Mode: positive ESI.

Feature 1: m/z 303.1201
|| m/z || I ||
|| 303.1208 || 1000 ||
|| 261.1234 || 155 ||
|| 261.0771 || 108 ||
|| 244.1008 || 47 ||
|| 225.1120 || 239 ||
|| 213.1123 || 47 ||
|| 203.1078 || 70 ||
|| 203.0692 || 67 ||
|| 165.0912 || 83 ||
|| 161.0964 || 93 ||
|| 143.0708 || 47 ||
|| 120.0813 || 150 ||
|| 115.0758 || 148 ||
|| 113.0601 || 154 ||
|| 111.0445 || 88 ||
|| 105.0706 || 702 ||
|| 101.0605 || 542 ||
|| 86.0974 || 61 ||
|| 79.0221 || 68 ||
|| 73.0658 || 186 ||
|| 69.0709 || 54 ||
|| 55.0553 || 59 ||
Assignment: Fragments with one fitting formula: 143.0708 C7H11O3+, 115.0758 C6H11O2+, 113.0601 C6H9O2+, 111.0445 C6H7O2+, 105.0706 C8H9+, 101.0605 C5H9O2+, 86.0974 C5H12N+, 73.0658 C4H9O+, 69.0709 C5H9+. RT 504 s.

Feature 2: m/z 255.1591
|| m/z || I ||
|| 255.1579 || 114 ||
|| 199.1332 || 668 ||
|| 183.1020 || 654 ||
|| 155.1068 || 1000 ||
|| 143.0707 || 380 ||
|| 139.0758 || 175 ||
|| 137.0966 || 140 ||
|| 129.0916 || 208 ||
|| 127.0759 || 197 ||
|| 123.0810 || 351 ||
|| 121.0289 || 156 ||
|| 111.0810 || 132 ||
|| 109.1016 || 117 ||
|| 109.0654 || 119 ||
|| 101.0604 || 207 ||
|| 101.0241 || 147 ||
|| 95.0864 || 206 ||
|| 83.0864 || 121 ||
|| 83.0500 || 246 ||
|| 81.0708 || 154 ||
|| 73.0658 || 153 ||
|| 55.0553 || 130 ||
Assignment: Ion C14H23O4+, likely [M+H]+ of C14H22O4; structure open. RT 504 s.
Annotated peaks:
m/z 255.1579 C14H23O4+ precursor
m/z 199.1332 C11H19O3+ (loss of C3H4O)
m/z 183.1020 C10H15O3+ (loss of C4H8O)
m/z 155.1068 C9H15O2+
m/z 143.0707 C7H11O3+
m/z 139.0758 C8H11O2+
m/z 137.0966 C9H13O+
m/z 129.0916 C7H13O2+
m/z 127.0759 C7H11O2+
m/z 123.0810 C8H11O+
m/z 121.0289 C7H5O2+
m/z 111.0810 C7H11O+
m/z 109.1016 C8H13+
m/z 109.0654 C7H9O+
m/z 101.0604 C5H9O2+
m/z 101.0241 C4H5O3+
m/z 95.0864 C7H11+
m/z 83.0864 C6H11+
m/z 83.0500 C5H7O+
m/z 81.0708 C6H9+
m/z 73.0658 C4H9O+
m/z 55.0553 C4H7+

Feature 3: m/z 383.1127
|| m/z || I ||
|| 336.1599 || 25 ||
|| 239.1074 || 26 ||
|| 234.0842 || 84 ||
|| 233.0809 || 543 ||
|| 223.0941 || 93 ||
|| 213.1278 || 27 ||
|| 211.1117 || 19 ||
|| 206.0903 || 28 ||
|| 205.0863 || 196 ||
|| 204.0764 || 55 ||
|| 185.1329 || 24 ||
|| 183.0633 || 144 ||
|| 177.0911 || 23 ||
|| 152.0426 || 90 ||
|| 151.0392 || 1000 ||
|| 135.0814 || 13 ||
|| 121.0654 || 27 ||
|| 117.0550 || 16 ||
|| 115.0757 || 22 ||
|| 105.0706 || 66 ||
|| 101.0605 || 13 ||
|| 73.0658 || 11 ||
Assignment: Ion C21H19O7+, likely [M+H]+ of C21H18O7; structure open. RT 504 s.
Candidates, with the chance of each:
mitorubrin, CC=CC1=CC2=CC(=O)C(C)(OC(=O)c3c(C)cc(O)cc3O)C(=O)C2=CO1 as [M+H]+: 32%
Talaraculone F, Cc1cc(O)cc(O)c1C(=O)OC1C2=COC(C=CCO)=CC2=CC(=O)C1(C)O as [M+H-H2O]+: 6%
Purpurquinone C, CC=CC1=CC2=CC(=O)C(C)(OC(=O)c3c(C)cc(O)cc3O)C(=O)C2(O)CO1 as [M+H-H2O]+: 5%
something else: 57%
Annotated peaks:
m/z 233.0809 C13H13O4+
m/z 205.0863 C12H13O3+
m/z 151.0392 C8H7O3+
m/z 105.0706 C8H9+

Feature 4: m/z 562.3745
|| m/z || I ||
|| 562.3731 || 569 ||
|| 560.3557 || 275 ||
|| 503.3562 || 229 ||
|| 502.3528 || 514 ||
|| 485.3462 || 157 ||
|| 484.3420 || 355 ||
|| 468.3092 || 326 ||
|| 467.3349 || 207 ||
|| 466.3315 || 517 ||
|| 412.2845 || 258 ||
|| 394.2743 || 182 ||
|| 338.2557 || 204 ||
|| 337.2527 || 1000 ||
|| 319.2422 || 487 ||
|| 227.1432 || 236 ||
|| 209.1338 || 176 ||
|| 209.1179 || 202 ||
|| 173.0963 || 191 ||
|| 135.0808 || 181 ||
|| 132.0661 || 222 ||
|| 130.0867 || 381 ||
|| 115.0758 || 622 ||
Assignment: Fragments with one fitting formula: 132.0661 C5H10NO3+, 130.0867 C6H12NO2+, 115.0758 C6H11O2+. RT 506 s.

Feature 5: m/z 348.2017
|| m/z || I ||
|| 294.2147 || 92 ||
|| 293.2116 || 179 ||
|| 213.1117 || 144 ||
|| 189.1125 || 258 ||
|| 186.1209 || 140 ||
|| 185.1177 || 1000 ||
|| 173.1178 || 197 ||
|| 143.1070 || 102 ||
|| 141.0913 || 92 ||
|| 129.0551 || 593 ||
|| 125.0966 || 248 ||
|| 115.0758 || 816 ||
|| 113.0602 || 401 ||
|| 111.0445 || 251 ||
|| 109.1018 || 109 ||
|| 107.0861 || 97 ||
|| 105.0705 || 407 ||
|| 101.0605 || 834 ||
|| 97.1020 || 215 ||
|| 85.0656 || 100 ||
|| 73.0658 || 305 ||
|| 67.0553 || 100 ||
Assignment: Ion C16H30NO7+, likely [M+NH4]+ of C16H26O7; structure open. RT 507 s.
Annotated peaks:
m/z 213.1117 C11H17O4+
m/z 189.1125 C9H17O4+
m/z 185.1177 C10H17O3+
m/z 173.1178 C9H17O3+
m/z 143.1070 C8H15O2+
m/z 141.0913 C8H13O2+
m/z 129.0551 C6H9O3+
m/z 125.0966 C8H13O+
m/z 115.0758 C6H11O2+
m/z 113.0602 C6H9O2+
m/z 111.0445 C6H7O2+
m/z 109.1018 C8H13+
m/z 107.0861 C8H11+
m/z 105.0705 C8H9+
m/z 101.0605 C5H9O2+
m/z 97.1020 C7H13+
m/z 85.0656 C5H9O+
m/z 73.0658 C4H9O+
m/z 67.0553 C5H7+

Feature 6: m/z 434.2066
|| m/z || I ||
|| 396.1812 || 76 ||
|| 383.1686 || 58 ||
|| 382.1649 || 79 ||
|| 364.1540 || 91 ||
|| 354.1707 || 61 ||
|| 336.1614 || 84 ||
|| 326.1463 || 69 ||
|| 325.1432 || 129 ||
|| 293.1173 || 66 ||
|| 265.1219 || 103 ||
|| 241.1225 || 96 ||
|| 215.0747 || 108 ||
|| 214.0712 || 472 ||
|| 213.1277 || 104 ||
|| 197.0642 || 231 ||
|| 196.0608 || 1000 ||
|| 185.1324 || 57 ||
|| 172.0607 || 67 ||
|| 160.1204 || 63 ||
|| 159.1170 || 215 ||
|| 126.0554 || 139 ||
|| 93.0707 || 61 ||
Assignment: Fragments with one fitting formula: 159.1170 C12H15+, 126.0554 C6H8NO2+, 93.0707 C7H9+. RT 507 s.

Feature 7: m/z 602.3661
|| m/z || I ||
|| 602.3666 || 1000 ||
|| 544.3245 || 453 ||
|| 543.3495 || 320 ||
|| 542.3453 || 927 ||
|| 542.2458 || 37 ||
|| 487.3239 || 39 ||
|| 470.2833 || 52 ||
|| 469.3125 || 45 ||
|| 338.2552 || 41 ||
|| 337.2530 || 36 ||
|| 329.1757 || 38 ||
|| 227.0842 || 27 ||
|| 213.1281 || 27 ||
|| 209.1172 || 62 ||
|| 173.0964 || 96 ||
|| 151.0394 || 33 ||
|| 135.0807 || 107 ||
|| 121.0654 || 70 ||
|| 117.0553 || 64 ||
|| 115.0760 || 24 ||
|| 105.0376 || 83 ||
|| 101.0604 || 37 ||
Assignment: Ion C32H53NNaO8+, likely [M+Na]+ of C32H53NO8; structure open. This ion alone may not settle the call. RT 507 s.
Annotated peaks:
m/z 602.3666 C32H53NNaO8+ precursor
m/z 544.3245 C29H47NNaO7+ (loss of C3H6O)
m/z 542.3453 C30H49NNaO6+ (loss of C2H4O2)
m/z 487.3239 C24H48NaO8+
m/z 469.3125 C24H46NaO7+
m/z 338.2552 C16H36NO6+
m/z 329.1757 C20H25O4+
m/z 209.1172 C12H17O3+
m/z 173.0964 C12H13O+
m/z 117.0553 C5H9O3+
m/z 101.0604 C5H9O2+

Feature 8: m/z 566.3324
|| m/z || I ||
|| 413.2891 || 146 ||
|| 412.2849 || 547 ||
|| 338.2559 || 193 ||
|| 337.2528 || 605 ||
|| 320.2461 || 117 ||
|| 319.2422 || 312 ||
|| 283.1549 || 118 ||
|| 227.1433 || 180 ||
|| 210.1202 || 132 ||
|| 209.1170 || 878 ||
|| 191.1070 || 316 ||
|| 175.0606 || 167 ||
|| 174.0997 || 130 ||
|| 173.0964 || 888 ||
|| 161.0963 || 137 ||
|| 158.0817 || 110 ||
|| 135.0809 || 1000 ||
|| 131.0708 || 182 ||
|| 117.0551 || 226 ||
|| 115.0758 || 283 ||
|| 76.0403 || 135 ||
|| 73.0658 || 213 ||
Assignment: [M+H]+ of C30H47NO9; a weak lead is CC(CCC(=O)NCC(=O)O)C1CCC2C3C(O)CC4CC(OC(=O)CCC(=O)O)CCC4(C)C3CC(O)C12C or something close to it. RT 507 s.
Candidates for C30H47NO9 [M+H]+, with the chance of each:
CC(CCC(=O)NCC(=O)O)C1CCC2C3C(O)CC4CC(OC(=O)CCC(=O)O)CCC4(C)C3CC(O)C12C: 42%
something else: 58%
Annotated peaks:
m/z 412.2849 C26H38NO3+
m/z 337.2528 C24H33O+
m/z 283.1549 C15H23O5+
m/z 227.1433 C16H19O+
m/z 209.1170 C12H17O3+
m/z 191.1070 C12H15O2+
m/z 175.0606 C7H11O5+
m/z 173.0964 C12H13O+
m/z 161.0963 C11H13O+
m/z 158.0817 C7H12NO3+
m/z 131.0708 C6H11O3+
m/z 117.0551 C5H9O3+
m/z 115.0758 C6H11O2+
m/z 76.0403 C2H6NO2+
m/z 73.0658 C4H9O+

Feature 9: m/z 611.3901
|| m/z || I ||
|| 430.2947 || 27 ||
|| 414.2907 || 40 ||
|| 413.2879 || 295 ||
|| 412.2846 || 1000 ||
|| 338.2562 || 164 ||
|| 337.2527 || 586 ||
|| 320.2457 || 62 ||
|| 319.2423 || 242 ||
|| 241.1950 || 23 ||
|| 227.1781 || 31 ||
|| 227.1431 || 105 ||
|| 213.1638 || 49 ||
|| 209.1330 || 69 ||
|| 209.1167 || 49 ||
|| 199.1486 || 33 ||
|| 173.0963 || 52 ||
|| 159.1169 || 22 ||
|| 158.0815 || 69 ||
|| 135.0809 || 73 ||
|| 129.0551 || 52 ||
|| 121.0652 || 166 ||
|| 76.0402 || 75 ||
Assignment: Ion C32H55N2O9+, likely [M+NH4]+ of C32H51NO9; structure open. RT 508 s.
Annotated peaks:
m/z 412.2846 C23H40O6+•
m/z 319.2423 C24H31+
m/z 227.1431 C16H19O+
m/z 213.1638 C16H21+
m/z 209.1330 C16H17+
m/z 209.1167 C12H17O3+
m/z 173.0963 C12H13O+
m/z 158.0815 C7H12NO3+
m/z 129.0551 C6H9O3+
m/z 76.0402 C2H6NO2+

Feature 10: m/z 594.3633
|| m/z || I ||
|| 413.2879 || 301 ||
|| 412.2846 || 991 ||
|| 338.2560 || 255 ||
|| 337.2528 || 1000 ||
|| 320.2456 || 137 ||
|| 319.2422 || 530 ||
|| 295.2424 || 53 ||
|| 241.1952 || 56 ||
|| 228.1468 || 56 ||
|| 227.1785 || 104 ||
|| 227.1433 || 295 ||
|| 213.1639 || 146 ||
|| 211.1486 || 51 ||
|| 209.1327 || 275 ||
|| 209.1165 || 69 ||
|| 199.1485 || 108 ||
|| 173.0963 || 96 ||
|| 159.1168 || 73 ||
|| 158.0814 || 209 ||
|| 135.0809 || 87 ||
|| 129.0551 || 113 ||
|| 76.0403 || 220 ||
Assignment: Ion C32H52NO9+, likely [M+H]+ of C32H51NO9; structure open. RT 508 s.
Annotated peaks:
m/z 412.2846 C26H38NO3+
m/z 337.2528 C24H33O+
m/z 319.2422 C24H31+
m/z 295.2424 C22H31+
m/z 241.1952 C18H25+
m/z 227.1433 C16H19O+
m/z 213.1639 C16H21+
m/z 211.1486 C16H19+
m/z 209.1327 C16H17+
m/z 199.1485 C15H19+
m/z 173.0963 C12H13O+
m/z 159.1168 C12H15+
m/z 158.0814 C7H12NO3+
m/z 129.0551 C6H9O3+
m/z 76.0403 C2H6NO2+

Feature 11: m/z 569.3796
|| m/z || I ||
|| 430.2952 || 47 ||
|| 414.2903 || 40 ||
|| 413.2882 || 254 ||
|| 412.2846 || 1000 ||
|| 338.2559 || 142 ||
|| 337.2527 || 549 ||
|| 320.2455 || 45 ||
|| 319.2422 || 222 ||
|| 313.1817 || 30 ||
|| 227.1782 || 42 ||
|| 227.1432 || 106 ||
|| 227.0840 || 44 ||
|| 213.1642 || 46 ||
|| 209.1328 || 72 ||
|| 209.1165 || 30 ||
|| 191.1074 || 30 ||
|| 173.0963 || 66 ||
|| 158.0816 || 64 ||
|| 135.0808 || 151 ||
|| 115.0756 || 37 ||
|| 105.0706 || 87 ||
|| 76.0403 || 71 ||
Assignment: Ion C30H53N2O8+, likely [M+NH4]+ of C30H49NO8; structure open. Class: Steroids and steroid derivatives. RT 508 s.
Annotated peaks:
m/z 412.2846 C23H40O6+•
m/z 227.1432 C16H19O+
m/z 213.1642 C16H21+
m/z 209.1328 C16H17+
m/z 173.0963 C12H13O+
m/z 158.0816 C7H12NO3+
m/z 105.0706 C8H9+
m/z 76.0403 C2H6NO2+

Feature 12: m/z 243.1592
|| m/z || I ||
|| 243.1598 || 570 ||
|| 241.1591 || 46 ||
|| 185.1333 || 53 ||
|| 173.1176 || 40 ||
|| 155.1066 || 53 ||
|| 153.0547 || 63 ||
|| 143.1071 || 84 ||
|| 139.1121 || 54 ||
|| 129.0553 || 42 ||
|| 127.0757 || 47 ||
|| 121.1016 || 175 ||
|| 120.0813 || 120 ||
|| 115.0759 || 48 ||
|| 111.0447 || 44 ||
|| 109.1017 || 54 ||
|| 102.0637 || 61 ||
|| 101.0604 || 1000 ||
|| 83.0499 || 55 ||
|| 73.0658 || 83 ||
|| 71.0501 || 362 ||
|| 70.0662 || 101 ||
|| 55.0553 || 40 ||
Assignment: Fragments with one fitting formula: 121.1016 C9H13+, 120.0813 C8H10N+, 109.1017 C8H13+, 101.0604 C5H9O2+, 83.0499 C5H7O+, 73.0658 C4H9O+, 71.0501 C4H7O+, 70.0662 C4H8N+. RT 510 s.

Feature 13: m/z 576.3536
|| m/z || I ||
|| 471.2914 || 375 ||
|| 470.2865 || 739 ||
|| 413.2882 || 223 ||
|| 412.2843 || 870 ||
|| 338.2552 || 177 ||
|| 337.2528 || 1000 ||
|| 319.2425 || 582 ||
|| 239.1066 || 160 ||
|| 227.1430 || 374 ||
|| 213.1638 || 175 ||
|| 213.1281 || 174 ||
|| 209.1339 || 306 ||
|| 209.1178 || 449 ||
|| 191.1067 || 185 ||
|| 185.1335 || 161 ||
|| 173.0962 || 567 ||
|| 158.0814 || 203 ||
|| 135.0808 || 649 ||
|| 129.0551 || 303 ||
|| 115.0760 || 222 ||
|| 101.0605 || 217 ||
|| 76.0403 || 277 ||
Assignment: Ion formula probably C32H50NO8+. This ion alone may not settle the call. RT 510 s.
Annotated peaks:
m/z 470.2865 C25H42O8+•
m/z 412.2843 C26H38NO3+
m/z 337.2528 C24H33O+
m/z 319.2425 C24H31+
m/z 239.1066 C16H15O2+
m/z 227.1430 C16H19O+
m/z 213.1638 C16H21+
m/z 213.1281 C15H17O+
m/z 209.1339 C16H17+
m/z 209.1178 C12H17O3+
m/z 191.1067 C12H15O2+
m/z 185.1335 C14H17+
m/z 173.0962 C12H13O+
m/z 158.0814 C7H12NO3+
m/z 129.0551 C6H9O3+
m/z 115.0760 C6H11O2+
m/z 101.0605 C5H9O2+
m/z 76.0403 C2H6NO2+

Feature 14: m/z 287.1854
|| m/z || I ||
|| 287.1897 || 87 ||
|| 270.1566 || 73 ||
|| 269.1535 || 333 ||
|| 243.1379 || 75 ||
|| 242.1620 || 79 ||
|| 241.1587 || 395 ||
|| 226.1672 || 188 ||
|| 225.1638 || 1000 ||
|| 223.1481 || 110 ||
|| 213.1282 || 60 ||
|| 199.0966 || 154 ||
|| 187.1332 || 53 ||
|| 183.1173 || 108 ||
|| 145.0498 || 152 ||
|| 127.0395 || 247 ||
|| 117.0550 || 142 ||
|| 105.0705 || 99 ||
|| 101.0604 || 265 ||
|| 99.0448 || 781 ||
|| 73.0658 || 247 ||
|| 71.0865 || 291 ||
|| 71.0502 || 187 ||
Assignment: Fragments with one fitting formula: 127.0395 C6H7O3+, 117.0550 C5H9O3+, 105.0705 C8H9+, 101.0604 C5H9O2+, 99.0448 C5H7O2+, 73.0658 C4H9O+, 71.0865 C5H11+, 71.0502 C4H7O+. RT 511 s.

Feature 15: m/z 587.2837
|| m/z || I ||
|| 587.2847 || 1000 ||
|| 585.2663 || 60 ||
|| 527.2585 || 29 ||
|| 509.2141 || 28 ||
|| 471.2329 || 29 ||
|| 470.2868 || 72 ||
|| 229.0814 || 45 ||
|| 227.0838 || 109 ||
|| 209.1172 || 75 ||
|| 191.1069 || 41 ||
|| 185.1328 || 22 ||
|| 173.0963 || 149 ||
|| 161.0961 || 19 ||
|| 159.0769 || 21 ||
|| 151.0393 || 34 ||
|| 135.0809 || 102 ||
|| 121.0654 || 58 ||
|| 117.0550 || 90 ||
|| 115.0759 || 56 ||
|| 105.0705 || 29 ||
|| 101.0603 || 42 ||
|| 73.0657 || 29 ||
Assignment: Ion formula probably C30H44NaO10+. This ion alone may not settle the call. RT 511 s.
Annotated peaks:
m/z 587.2847 C30H44NaO10+ precursor
m/z 470.2868 C25H42O8+•
m/z 209.1172 C12H17O3+
m/z 191.1069 C12H15O2+
m/z 185.1328 C14H17+
m/z 173.0963 C12H13O+
m/z 161.0961 C11H13O+
m/z 151.0393 C8H7O3+
m/z 117.0550 C5H9O3+
m/z 115.0759 C6H11O2+
m/z 105.0705 C8H9+
m/z 101.0603 C5H9O2+
m/z 73.0657 C4H9O+

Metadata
Species: Fusarium fujikuroi
MS platform: Q Exactive
Study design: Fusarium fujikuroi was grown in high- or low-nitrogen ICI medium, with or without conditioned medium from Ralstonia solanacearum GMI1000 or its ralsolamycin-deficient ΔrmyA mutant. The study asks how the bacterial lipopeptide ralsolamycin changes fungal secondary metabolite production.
Medium: low-nitrogen ICI medium (6 mM NH4NO3)
Material: culture extract
Treatment: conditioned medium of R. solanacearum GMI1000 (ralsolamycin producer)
Dataset: Fusarium
Keywords: Co-Culture 10% ICI 100% ICI
Repository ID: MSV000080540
